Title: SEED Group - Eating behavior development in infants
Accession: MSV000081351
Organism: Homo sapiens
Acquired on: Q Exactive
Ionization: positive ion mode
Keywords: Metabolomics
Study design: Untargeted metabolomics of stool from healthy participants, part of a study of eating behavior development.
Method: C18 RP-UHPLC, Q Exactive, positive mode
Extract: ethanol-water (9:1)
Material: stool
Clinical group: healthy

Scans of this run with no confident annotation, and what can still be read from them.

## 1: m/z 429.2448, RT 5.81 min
69.0701/5.9 [C5H9+] 81.0700/9.6 [C6H9+] 93.0698/5.4 [C7H9+] 95.0856/12.1 [C7H11+] 109.1012/8.0 [C8H13+] 119.0856/6.7 [C9H11+]
121.1011/6.3 [C9H13+] 133.1012/7.2 147.1168/5.1 [C11H15+] 151.0754/39.6 [C9H11O2+] 165.0910/6.3 [C10H13O2+] 175.1479/6.7 [C13H19+]
191.1065/9.3 [C12H15O2+] 429.2469/100.0 [C20H38NaO8+ (precursor)]
ID: Likely formula C20H38O8 ([M+Na]+, ion C20H38NaO8+). A better scan would help confirm this.
Ranked candidates for C20H38O8 [M+Na]+: CCCCCCCCCC(=O)OCCOCCOCCOCCOCC(=O)O: 0.45; none of these: 0.55

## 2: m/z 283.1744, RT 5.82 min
57.0704/30.8 [C4H9+] 67.0545/14.5 [C5H7+] 69.0702/19.9 [C5H9+] 71.0859/22.8 [C5H11+] 81.0700/26.4 [C6H9+] 83.0857/20.5 [C6H11+]
85.0285/18.7 [C4H5O2+] 89.0598/100.0 [C4H9O2+] 95.0856/32.7 [C7H11+] 109.1013/18.3 [C8H13+] 133.0860/40.8 172.9523/21.0
228.9785/46.2 246.9887/18.7
ID: [M+H]+ of C12H26O7; best candidate, uncertain: Hexaethylene glycol, OCCOCCOCCOCCOCCOCCO.
Ranked candidates for C12H26O7 [M+H]+: Hexaethylene glycol, OCCOCCOCCOCCOCCOCCO: 0.58; none of these: 0.42

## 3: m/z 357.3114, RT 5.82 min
84.0809/100.0 [C5H10N+] 130.0863/11.1 [C6H12NO2+] 147.1127/6.7 [C6H15N2O2+] 294.2786/11.0 [C19H36NO+] 357.3114/17.3 [C20H41N2O3+ (precursor)]
ID: Likely formula C20H40N2O3 ([M+H]+, ion C20H41N2O3+). Likely class: Carboxylic acids and derivatives.
Ranked candidates for C20H40N2O3 [M+H]+: N6-myristoyl lysine, CCCCCCCCCCCCCC(=O)NCCCCC(N)C(=O)O: 0.13; Lys-C14:0, CCCCCCCCCCCCCC(=O)NC(CCCCN)C(=O)O: 0.13; none of these: 0.74

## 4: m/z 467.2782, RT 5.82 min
57.0704/25.8 [C4H9+] 67.0546/7.0 [C5H7+] 69.0702/6.9 [C5H9+] 71.0858/24.6 [C5H11+] 81.0700/14.7 [C6H9+] 83.0856/10.4 [C6H11+]
85.1013/16.6 [C6H13+] 95.0855/21.2 [C7H11+] 98.9842/17.6 [H4O4P+] 109.1013/11.8 [C8H13+] 155.0104/59.1 [C3H8O5P+] 313.2731/100.0 [C19H37O3+]
314.2760/8.3 449.2661/8.9 [C22H42O7P+]
ID: Ion formula probably C22H44O8P+. Likely class: Glycerophospholipids.

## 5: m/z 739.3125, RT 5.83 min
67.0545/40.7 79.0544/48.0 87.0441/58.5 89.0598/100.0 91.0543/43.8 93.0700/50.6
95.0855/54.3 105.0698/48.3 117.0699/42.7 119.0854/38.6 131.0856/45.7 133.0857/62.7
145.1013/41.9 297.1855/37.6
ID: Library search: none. Tentative formulas, best first: C31H51N2O18+, score 0.61; C43H47O11+, score 0.20. Under C31H51N2O18+: main product ions: 297.1855 C20H25O2+, 145.1013 C11H13+, 131.0856 C10H11+, 119.0854 C9H11+, 117.0699 C9H9+, 105.0698 C8H9+, 95.0855 C7H11+, 93.0700 C7H9+, 91.0543 C7H7+, 89.0598 C4H9O2+, 87.0441 C4H7O2+, 79.0544 C6H7+, 67.0545 C5H7+.

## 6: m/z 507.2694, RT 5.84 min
57.0704/14.4 [C4H9+] 67.0546/6.1 [C5H7+] 71.0858/12.9 [C5H11+] 81.0700/9.4 [C6H9+] 85.1013/7.9 [C6H13+] 95.0855/12.0 [C7H11+]
109.1012/7.1 [C8H13+] 176.9924/54.0 [C3H7NaO5P+] 195.0029/100.0 [C3H9NaO6P+] 269.0395/7.2 313.2731/51.0 [C19H37O3+] 415.2222/11.3 [C19H37NaO6P+]
489.2590/6.0 [C22H43NaO8P+] 507.2696/55.8 [C22H45NaO9P+ (precursor)]
ID: Likely the lipid LPG 16:0 (C22H45O9P, [M+Na]+).

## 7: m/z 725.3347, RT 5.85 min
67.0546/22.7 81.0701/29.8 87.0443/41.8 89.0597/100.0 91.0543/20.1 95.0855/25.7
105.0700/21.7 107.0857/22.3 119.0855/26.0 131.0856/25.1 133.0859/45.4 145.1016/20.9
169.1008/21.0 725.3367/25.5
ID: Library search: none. Tentative formulas, best first: C36H53O15+, score 0.11. Fragments with one fitting formula: 169.1008 C13H13+, 145.1016 C11H13+, 131.0856 C10H11+, 119.0855 C9H11+, 107.0857 C8H11+, 105.0700 C8H9+, 95.0855 C7H11+, 91.0543 C7H7+, 89.0597 C4H9O2+, 87.0443 C4H7O2+, 81.0701 C6H9+, 67.0546 C5H7+. Often a marker: 91.0543 (benzyl or tropylium), 89.0597 (polyethylene glycol unit); isomers are possible.

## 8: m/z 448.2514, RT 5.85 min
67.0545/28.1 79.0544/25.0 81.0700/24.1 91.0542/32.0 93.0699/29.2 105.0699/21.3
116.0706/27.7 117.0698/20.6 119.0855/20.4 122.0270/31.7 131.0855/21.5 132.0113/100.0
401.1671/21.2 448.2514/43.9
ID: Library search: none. Tentative formulas, best first: C25H38NO4S+, score 0.89. If right, neutral C25H37NO4S, [M+H]+. Under C25H38NO4S+: assigned ions: 132.0113 C4H6NO2S+, 131.0855 C10H11+, 122.0270 C3H8NO2S+, 119.0855 C9H11+, 117.0698 C9H9+, 116.0706 C5H10NO2+, 105.0699 C8H9+, 93.0699 C7H9+, 91.0542 C7H7+, 81.0700 C6H9+, 79.0544 C6H7+, 67.0545 C5H7+.
